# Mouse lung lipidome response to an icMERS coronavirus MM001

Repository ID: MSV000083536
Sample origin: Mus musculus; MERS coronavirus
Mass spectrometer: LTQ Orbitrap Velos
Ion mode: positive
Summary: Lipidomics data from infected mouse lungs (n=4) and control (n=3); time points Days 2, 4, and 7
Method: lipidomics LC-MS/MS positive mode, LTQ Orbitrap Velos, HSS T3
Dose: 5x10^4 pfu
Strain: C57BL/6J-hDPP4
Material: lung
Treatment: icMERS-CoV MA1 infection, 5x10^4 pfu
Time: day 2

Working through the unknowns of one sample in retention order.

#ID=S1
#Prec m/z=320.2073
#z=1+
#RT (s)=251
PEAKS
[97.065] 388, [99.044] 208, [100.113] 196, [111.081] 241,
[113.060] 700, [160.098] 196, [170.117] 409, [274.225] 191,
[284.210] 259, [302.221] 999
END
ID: Best ion formula, uncertain: C15H30NO6+. A better scan would help confirm this. Estimated probability 0.80.
Fragment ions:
- 170.117: C9H16NO2+
- 160.098: C7H14NO3+
- 113.060: C6H9O2+
- 111.081: C7H11O+
- 99.044: C5H7O2+
- 97.065: C6H9O+

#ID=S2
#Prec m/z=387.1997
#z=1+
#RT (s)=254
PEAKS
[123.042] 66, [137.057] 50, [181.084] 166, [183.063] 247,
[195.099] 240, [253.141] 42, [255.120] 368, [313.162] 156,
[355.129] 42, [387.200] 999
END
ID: Ion C17H32NaO8+, likely [M+Na]+ of C17H32O8; structure open. Estimated probability 0.85.
Fragment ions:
- 387.200: C17H32NaO8+ precursor
- 255.120: C11H20NaO5+
- 253.141: C12H22NaO4+
- 195.099: C9H16NaO3+
- 183.063: C7H12NaO4+
- 181.084: C8H14NaO3+
- 137.057: C6H10NaO2+
- 123.042: C5H8NaO2+

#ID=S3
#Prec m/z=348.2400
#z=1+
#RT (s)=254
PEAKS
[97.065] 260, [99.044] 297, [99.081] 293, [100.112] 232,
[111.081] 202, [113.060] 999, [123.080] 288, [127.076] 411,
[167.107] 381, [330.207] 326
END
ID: Best ion formula, uncertain: C17H34NO6+. Estimated probability 0.78.
Fragment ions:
- 167.107: C10H15O2+
- 127.076: C7H11O2+
- 123.080: C8H11O+
- 113.060: C6H9O2+
- 111.081: C7H11O+
- 100.112: C6H14N+
- 99.081: C6H11O+
- 99.044: C5H7O2+
- 97.065: C6H9O+

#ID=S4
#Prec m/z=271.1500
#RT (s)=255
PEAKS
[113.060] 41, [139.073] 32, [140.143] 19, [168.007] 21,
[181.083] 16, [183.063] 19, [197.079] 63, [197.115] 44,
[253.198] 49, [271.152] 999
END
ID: No confident match or formula.

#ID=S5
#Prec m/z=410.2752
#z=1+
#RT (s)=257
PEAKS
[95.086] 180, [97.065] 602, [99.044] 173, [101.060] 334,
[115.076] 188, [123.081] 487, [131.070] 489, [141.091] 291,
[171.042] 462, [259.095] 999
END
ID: By mass alone: 95.086 C7H11+.

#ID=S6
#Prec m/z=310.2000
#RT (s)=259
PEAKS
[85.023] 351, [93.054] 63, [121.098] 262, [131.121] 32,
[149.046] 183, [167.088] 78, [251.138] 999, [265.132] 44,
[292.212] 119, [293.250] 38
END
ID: Best ion formula, uncertain: C17H28NO4+. A better scan would help confirm this. Much of the strong signal is not assigned to this ion.

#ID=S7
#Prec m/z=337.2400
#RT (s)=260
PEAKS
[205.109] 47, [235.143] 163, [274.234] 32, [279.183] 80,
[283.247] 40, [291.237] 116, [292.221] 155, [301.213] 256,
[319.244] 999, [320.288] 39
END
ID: Mass differences fit CH3NO to 292.221, CH2O2 to 291.237.

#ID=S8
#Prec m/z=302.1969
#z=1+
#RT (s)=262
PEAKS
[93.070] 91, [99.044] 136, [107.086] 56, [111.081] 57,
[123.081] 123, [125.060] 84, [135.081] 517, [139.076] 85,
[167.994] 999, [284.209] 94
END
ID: By mass alone: 107.086 C8H11+, 93.070 C7H9+.
